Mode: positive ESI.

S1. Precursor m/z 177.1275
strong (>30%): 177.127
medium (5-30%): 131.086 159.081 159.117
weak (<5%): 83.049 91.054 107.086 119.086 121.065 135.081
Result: The ion is C12H17O+. RT 473 s.
Annotated peaks: m/z 177.127 C12H17O+ precursor | m/z 159.117 C12H15+ loss of H2O | m/z 135.081 C9H11O+ loss of C3H6 | m/z 131.086 C10H11+ loss of C2H6O | m/z 121.065 C8H9O+ loss of C4H8 | m/z 119.086 C9H11+ loss of C3H6O | m/z 107.086 C8H11+ loss of C4H6O | m/z 91.054 C7H7+ loss of C5H10O | m/z 83.049 C5H7O+ loss of C7H10

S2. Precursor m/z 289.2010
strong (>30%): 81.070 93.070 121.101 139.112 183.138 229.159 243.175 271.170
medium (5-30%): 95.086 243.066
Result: Ion formula probably C15H29O5+. May be an in-source fragment. RT 483 s.
Annotated peaks: m/z 183.138 C11H19O2+ | m/z 139.112 C9H15O+ | m/z 121.101 C9H13+ | m/z 95.086 C7H11+ | m/z 93.070 C7H9+ | m/z 81.070 C6H9+

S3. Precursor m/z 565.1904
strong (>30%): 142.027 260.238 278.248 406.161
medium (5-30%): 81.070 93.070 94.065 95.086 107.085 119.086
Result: By mass alone: 119.086 C9H11+, 107.085 C8H11+, 95.086 C7H11+, 94.065 C6H8N+, 93.070 C7H9+, 81.070 C6H9+. RT 500 s.

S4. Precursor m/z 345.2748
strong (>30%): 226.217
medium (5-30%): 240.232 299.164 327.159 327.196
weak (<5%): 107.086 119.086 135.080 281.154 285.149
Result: Ion formula probably C18H37N2O4+. RT 504 s.
Annotated peaks: m/z 240.232 C15H30NO+ | m/z 226.217 C14H28NO+ | m/z 135.080 C9H11O+ | m/z 119.086 C9H11+

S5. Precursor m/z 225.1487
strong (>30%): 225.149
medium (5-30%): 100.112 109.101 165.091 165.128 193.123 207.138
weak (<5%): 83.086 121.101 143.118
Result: C13H21O3+; most likely C13H20O3 as [M+H]+. No structure assigned. RT 508 s.
Annotated peaks: m/z 225.149 C13H21O3+ precursor | m/z 207.138 C13H19O2+ loss of H2O | m/z 193.123 C12H17O2+ loss of CH4O | m/z 165.128 C11H17O+ loss of C2H4O2 | m/z 165.091 C10H13O2+ loss of C3H8O | m/z 121.101 C9H13+ | m/z 109.101 C8H13+ | m/z 83.086 C6H11+

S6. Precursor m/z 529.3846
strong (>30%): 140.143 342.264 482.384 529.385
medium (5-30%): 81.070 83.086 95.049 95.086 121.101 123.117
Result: C28H53N2O7+; most likely C28H52N2O7 as [M+H]+. No structure assigned. RT 537 s.
Annotated peaks: m/z 529.385 C28H53N2O7+ precursor | m/z 342.264 C19H36NO4+ | m/z 140.143 C9H18N+ | m/z 123.117 C9H15+ | m/z 121.101 C9H13+ | m/z 95.086 C7H11+ | m/z 95.049 C6H7O+ | m/z 83.086 C6H11+ | m/z 81.070 C6H9+

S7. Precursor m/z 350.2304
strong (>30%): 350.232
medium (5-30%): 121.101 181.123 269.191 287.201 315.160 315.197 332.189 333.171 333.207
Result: Likely CC(C)CC1NC(=O)CCCCCCCC(C)OC(=O)CC1O or a close isomer (C18H33NO4, [M+Na]+). This ion alone may not settle the call. RT 537 s.
Annotated peaks: m/z 350.232 C18H33NNaO4+ precursor | m/z 181.123 C11H17O2+ | m/z 121.101 C9H13+

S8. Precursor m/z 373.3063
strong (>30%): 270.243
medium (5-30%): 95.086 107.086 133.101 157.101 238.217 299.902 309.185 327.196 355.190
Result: Ion formula probably C20H41N2O4+. RT 539 s.
Annotated peaks: m/z 270.243 C16H32NO2+ | m/z 238.217 C15H28NO+ | m/z 157.101 C12H13+ | m/z 133.101 C10H13+ | m/z 107.086 C8H11+ | m/z 95.086 C7H11+

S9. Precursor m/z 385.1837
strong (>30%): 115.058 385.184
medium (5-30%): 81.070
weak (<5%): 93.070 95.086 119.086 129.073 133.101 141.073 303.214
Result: By mass alone: 133.101 C10H13+, 119.086 C9H11+, 95.086 C7H11+, 93.070 C7H9+, 81.070 C6H9+. Candidate ion formulas, none certain: C23H29O3S+ (score 0.14, explains 92%). RT 543 s.

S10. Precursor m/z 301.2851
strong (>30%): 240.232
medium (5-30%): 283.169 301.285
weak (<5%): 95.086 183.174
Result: [M+H]+ of C17H36N2O2; a weak lead is lauramidopropyl dimethylamine oxide, CCCCCCCCCCCC(=O)NCCC[N+](C)(C)[O-] or something close to it. RT 545 s.
Annotated peaks: m/z 301.285 C17H37N2O2+ precursor | m/z 240.232 C15H30NO+ loss of C2H7NO
Ranked candidates for C17H36N2O2 [M+H]+: 0.49 lauramidopropyl dimethylamine oxide, CCCCCCCCCCCC(=O)NCCC[N+](C)(C)[O-] | 0.51 something else

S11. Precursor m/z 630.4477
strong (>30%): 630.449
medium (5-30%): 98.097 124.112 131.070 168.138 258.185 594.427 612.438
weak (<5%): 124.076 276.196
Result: C36H60N3O6+; most likely C36H59N3O6 as [M+H]+. No structure assigned. RT 545 s.
Annotated peaks: m/z 630.449 C36H60N3O6+ precursor | m/z 612.438 C36H58N3O5+ loss of H2O | m/z 594.427 C36H56N3O4+ loss of 2 H2O | m/z 276.196 C17H26NO2+ | m/z 258.185 C17H24NO+ | m/z 168.138 C10H18NO+ | m/z 131.070 C6H11O3+ | m/z 124.112 C8H14N+ | m/z 124.076 C7H10NO+ | m/z 98.097 C6H12N+

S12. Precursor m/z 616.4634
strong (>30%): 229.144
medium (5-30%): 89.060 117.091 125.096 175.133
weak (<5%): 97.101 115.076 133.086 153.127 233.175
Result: Ion formula probably C30H66NO11+. RT 546 s.
Annotated peaks: m/z 229.144 C12H21O4+ | m/z 175.133 C9H19O3+ | m/z 153.127 C10H17O+ | m/z 133.086 C6H13O3+ | m/z 125.096 C8H13O+ | m/z 117.091 C6H13O2+ | m/z 115.076 C6H11O2+ | m/z 97.101 C7H13+ | m/z 89.060 C4H9O2+
Ranked candidates for C30H62O11 [M+NH4]+: 0.08 CCCCCCCCCCOCCOCCOCCOCCOCCOCCOCCOCCOCCOCCO | 0.07 PPG (10), CC(O)COC(C)COC(C)COC(C)COC(C)COC(C)COC(C)COC(C)COC(C)COC(C)CO | 0.85 something else

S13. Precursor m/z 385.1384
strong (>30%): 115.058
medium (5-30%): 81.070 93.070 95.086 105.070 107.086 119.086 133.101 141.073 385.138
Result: By mass alone: 133.101 C10H13+, 119.086 C9H11+, 107.086 C8H11+, 105.070 C8H9+, 95.086 C7H11+, 93.070 C7H9+, 81.070 C6H9+. Candidate ion formulas, none certain: C23H26ClOS+ (score 0.11, explains 96%). RT 546 s.

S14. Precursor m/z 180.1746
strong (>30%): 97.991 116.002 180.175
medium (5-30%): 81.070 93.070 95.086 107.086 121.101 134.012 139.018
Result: Ion formula probably C12H22N+. May be an in-source fragment. Much of the strong signal is not assigned to this ion. RT 548 s.

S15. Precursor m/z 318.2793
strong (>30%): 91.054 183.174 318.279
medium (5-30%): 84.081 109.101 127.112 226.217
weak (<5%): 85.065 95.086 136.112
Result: C21H36NO+; most likely C21H36NO as [M]+. No structure assigned. Class: Benzene and substituted derivatives. RT 550 s.
Annotated peaks: m/z 318.279 C21H36NO+ precursor | m/z 226.217 C14H28NO+ loss of C7H8 | m/z 183.174 C12H23O+ | m/z 136.112 C9H14N+ | m/z 127.112 C8H15O+ | m/z 109.101 C8H13+ | m/z 91.054 C7H7+ | m/z 84.081 C5H10N+
Ranked candidates for C21H36NO [M]+: 0.19 CCCCCCCC(=O)CCCC[N+](C)(C)Cc1ccccc1 (in silico) | 0.81 something else

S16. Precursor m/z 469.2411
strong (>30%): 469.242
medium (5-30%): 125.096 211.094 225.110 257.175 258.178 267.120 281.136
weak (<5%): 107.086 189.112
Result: The ion is C22H38NaO9+. A better scan would help confirm this. RT 552 s.
Annotated peaks: m/z 469.242 C22H38NaO9+ precursor | m/z 281.136 C13H22NaO5+ | m/z 267.120 C12H20NaO5+ | m/z 257.175 C14H25O4+ | m/z 225.110 C10H18NaO4+ | m/z 211.094 C9H16NaO4+ | m/z 189.112 C9H17O4+ | m/z 125.096 C8H13O+ | m/z 107.086 C8H11+

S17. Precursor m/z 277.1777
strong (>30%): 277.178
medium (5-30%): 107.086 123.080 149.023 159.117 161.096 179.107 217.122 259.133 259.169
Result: C15H26NaO3+; most likely C15H26O3 as [M+Na]+. No structure assigned. A better scan would help confirm this. RT 557 s.
Annotated peaks: m/z 277.178 C15H26NaO3+ precursor | m/z 179.107 C11H15O2+ loss of C4H11NaO | m/z 159.117 C12H15+ | m/z 123.080 C8H11O+ | m/z 107.086 C8H11+

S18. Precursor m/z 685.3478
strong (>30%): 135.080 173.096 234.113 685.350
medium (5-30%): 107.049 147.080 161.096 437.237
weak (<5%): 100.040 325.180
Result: C40H49N2O8+; most likely C40H48N2O8 as [M+H]+. No structure assigned. RT 557 s.
Annotated peaks: m/z 685.350 C40H49N2O8+ precursor | m/z 325.180 C21H25O3+ | m/z 234.113 C13H16NO3+ | m/z 173.096 C12H13O+ | m/z 161.096 C11H13O+ | m/z 147.080 C10H11O+ | m/z 135.080 C9H11O+ | m/z 107.049 C7H7O+ | m/z 100.040 C4H6NO2+
Ranked candidates for C40H48N2O8 [M+H]+: 0.15 CC(C)(c1ccc(OCC(O)CN)cc1)c1ccc(OCC(O)COc2ccc(C(C)(C)c3ccc(OCC4CNC(=O)O4)cc3)cc2)cc1 (in silico) | 0.85 something else

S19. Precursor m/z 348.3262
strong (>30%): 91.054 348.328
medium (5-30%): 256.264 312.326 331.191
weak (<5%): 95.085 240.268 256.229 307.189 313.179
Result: C23H42NO+; most likely C23H42NO as [M]+. No structure assigned. Class: Benzene and substituted derivatives. RT 558 s.
Annotated peaks: m/z 348.328 C23H42NO+ precursor | m/z 256.264 C16H34NO+ loss of C7H8 | m/z 240.268 C16H34N+ | m/z 95.085 C7H11+ | m/z 91.054 C7H7+
Ranked candidates for C23H42NO [M]+: 0.11 CCCCCCCCCCCCC(O)C[N+](C)(C)Cc1ccccc1 (in silico) | 0.89 something else

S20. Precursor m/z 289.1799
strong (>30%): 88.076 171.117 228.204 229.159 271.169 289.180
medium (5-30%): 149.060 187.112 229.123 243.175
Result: The ion is C18H25O3+. RT 564 s.
Annotated peaks: m/z 289.180 C18H25O3+ precursor | m/z 271.169 C18H23O2+ loss of H2O | m/z 243.175 C17H23O+ loss of CH2O2 | m/z 229.159 C16H21O+ loss of C2H4O2 | m/z 229.123 C15H17O2+ loss of C3H8O | m/z 187.112 C13H15O+ | m/z 171.117 C13H15+ | m/z 149.060 C9H9O2+

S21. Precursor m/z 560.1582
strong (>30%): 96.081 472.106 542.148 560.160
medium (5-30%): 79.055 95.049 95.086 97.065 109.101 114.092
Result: Precursor loses H2O to 542.148. Candidate ion formulas, none certain: C27H30NO10S+ (score 0.83, explains 100%); C18H35KNO16+ (score 0.08, explains 100%). Under C27H30NO10S+: assigned ions: 542.148 C27H28NO9S+, 472.106 C23H22NO8S+, 114.092 C6H12NO+, 109.101 C8H13+, 97.065 C6H9O+, 96.081 C6H10N+, 95.086 C7H11+, 95.049 C6H7O+, 79.055 C6H7+. RT 568 s.

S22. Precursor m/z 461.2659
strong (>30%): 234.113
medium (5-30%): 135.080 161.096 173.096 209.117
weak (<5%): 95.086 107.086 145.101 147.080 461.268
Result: C25H37N2O6+; most likely C25H33NO6 as [M+NH4]+. No structure assigned. RT 569 s.
Annotated peaks: m/z 461.268 C25H37N2O6+ precursor | m/z 234.113 C13H16NO3+ | m/z 209.117 C12H17O3+ | m/z 173.096 C12H13O+ | m/z 161.096 C11H13O+ | m/z 135.080 C9H11O+
Ranked candidates for C25H33NO6 [M+NH4]+: 0.20 CC(C)OCC(O)COc1ccc(C(C)(C)c2ccc(OCC3CNC(=O)O3)cc2)cc1 (in silico) | 0.80 something else

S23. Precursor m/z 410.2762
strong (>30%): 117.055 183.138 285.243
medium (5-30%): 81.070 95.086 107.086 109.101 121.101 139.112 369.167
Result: By mass alone: 139.112 C9H15O+, 121.101 C9H13+, 117.055 C5H9O3+, 109.101 C8H13+, 107.086 C8H11+, 95.086 C7H11+, 81.070 C6H9+. RT 570 s.

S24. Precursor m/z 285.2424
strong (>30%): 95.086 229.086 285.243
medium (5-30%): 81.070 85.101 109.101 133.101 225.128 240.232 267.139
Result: Ion formula probably C17H33O3+. RT 573 s.

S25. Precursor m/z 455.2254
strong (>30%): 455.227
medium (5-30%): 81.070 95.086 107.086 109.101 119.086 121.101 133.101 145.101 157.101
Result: Ion formula probably C21H36NaO9+. RT 577 s.
Annotated peaks: m/z 455.227 C21H36NaO9+ precursor | m/z 157.101 C12H13+ | m/z 145.101 C11H13+ | m/z 133.101 C10H13+ | m/z 121.101 C9H13+ | m/z 119.086 C9H11+ | m/z 109.101 C8H13+ | m/z 107.086 C8H11+ | m/z 95.086 C7H11+ | m/z 81.070 C6H9+

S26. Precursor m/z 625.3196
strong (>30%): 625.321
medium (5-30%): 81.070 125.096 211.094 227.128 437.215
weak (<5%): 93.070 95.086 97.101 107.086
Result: Ion formula probably C30H50NaO12+. RT 578 s.
Annotated peaks: m/z 625.321 C30H50NaO12+ precursor | m/z 437.215 C21H34NaO8+ | m/z 227.128 C12H19O4+ | m/z 211.094 C9H16NaO4+ | m/z 125.096 C8H13O+ | m/z 107.086 C8H11+ | m/z 97.101 C7H13+ | m/z 95.086 C7H11+ | m/z 93.070 C7H9+ | m/z 81.070 C6H9+

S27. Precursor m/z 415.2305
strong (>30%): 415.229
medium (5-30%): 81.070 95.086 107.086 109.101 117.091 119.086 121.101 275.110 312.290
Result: Ion formula probably C19H36NaO8+. This ion alone may not settle the call. RT 587 s.
Annotated peaks: m/z 415.229 C19H36NaO8+ precursor | m/z 275.110 C10H20NaO7+ | m/z 121.101 C9H13+ | m/z 119.086 C9H11+ | m/z 117.091 C6H13O2+ | m/z 109.101 C8H13+ | m/z 107.086 C8H11+ | m/z 95.086 C7H11+ | m/z 81.070 C6H9+

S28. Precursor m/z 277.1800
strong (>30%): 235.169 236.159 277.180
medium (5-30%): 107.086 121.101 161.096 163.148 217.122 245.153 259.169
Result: The ion is C17H25O3+. RT 589 s.
Annotated peaks: m/z 277.180 C17H25O3+ precursor | m/z 259.169 C17H23O2+ loss of H2O | m/z 245.153 C16H21O2+ loss of CH4O | m/z 235.169 C15H23O2+ loss of C2H2O | m/z 217.122 C14H17O2+ loss of C3H8O | m/z 163.148 C12H19+ | m/z 161.096 C11H13O+ | m/z 121.101 C9H13+ | m/z 107.086 C8H11+

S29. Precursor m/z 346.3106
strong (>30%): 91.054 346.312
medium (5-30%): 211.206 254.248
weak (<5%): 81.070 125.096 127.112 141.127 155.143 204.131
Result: C23H40NO+; most likely C23H40NO as [M]+. No structure assigned. RT 595 s.
Annotated peaks: m/z 346.312 C23H40NO+ precursor | m/z 254.248 C16H32NO+ loss of C7H8 | m/z 211.206 C14H27O+ | m/z 155.143 C10H19O+ | m/z 141.127 C9H17O+ | m/z 127.112 C8H15O+ | m/z 125.096 C8H13O+ | m/z 91.054 C7H7+ | m/z 81.070 C6H9+
Ranked candidates for C23H40NO [M]+: 0.06 CC(=O)CCCCCCCCCCCC[N+](C)(C)Cc1ccccc1 | 0.04 CCCCCCCCCCCC(=O)CC[N+](C)(C)Cc1ccccc1 (in silico) | 0.03 CCCCCCCCC(=O)CCCCC[N+](C)(C)Cc1ccccc1 (in silico) | 0.87 something else

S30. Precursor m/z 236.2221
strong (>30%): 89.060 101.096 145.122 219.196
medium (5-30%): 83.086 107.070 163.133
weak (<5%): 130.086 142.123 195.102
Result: [M+NH4]+ of C12H26O3, probably 1-[2-(2-butoxyethoxy)ethoxy]butane, CCCCOCCOCCOCCCC. Class: Organooxygen compounds. RT 596 s.
Annotated peaks: m/z 219.196 C12H27O3+ loss of NH3 | m/z 163.133 C8H19O3+ (piece *OCCOCCOCCCC) | m/z 107.070 C4H11O3+ | m/z 101.096 C6H13O+ (piece *CCOCCCC) | m/z 83.086 C6H11+
Ranked candidates for C12H26O3 [M+NH4]+: 0.79 1-[2-(2-butoxyethoxy)ethoxy]butane, CCCCOCCOCCOCCCC | 0.21 something else

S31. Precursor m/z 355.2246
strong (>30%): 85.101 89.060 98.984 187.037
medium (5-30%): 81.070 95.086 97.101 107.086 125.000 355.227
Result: [M+H]+ of C16H35O6P; a weak lead is 2-(2-dodecoxyethoxy)ethyl dihydrogen phosphate, CCCCCCCCCCCCOCCOCCOP(=O)(O)O or something close to it. RT 597 s.
Annotated peaks: m/z 355.227 C16H36O6P+ precursor | m/z 187.037 C4H12O6P+ | m/z 125.000 C2H6O4P+ | m/z 107.086 C8H11+ | m/z 98.984 H4O4P+ | m/z 97.101 C7H13+ | m/z 95.086 C7H11+ | m/z 89.060 C4H9O2+ | m/z 85.101 C6H13+ | m/z 81.070 C6H9+
Ranked candidates for C16H35O6P [M+H]+: 0.27 2-(2-dodecoxyethoxy)ethyl dihydrogen phosphate, CCCCCCCCCCCCOCCOCCOP(=O)(O)O | 0.73 something else

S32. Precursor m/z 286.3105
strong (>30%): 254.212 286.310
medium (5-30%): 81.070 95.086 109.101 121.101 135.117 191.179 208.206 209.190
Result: Ion formula probably C18H40NO+. Much of the strong signal is not assigned to this ion. RT 599 s.

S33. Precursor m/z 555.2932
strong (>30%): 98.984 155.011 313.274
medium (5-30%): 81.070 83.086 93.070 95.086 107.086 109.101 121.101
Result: Ion formula probably C30H44NaO8+. RT 599 s.
Annotated peaks: m/z 313.274 C19H37O3+ | m/z 121.101 C9H13+ | m/z 109.101 C8H13+ | m/z 107.086 C8H11+ | m/z 95.086 C7H11+ | m/z 93.070 C7H9+ | m/z 83.086 C6H11+ | m/z 81.070 C6H9+

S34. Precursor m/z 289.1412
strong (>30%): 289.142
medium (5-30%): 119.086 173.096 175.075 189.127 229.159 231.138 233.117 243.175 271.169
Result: C15H22NaO4+; most likely C15H22O4 as [M+Na]+. No structure assigned. RT 601 s.
Annotated peaks: m/z 289.142 C15H22NaO4+ precursor | m/z 233.117 C14H17O3+ loss of CH5NaO | m/z 231.138 C15H19O2+ loss of H3NaO2 | m/z 189.127 C13H17O+ | m/z 175.075 C11H11O2+ | m/z 173.096 C12H13O+ | m/z 119.086 C9H11+

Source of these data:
Source given for the study: environmental samples
MS platform: Q Exactive
Preparation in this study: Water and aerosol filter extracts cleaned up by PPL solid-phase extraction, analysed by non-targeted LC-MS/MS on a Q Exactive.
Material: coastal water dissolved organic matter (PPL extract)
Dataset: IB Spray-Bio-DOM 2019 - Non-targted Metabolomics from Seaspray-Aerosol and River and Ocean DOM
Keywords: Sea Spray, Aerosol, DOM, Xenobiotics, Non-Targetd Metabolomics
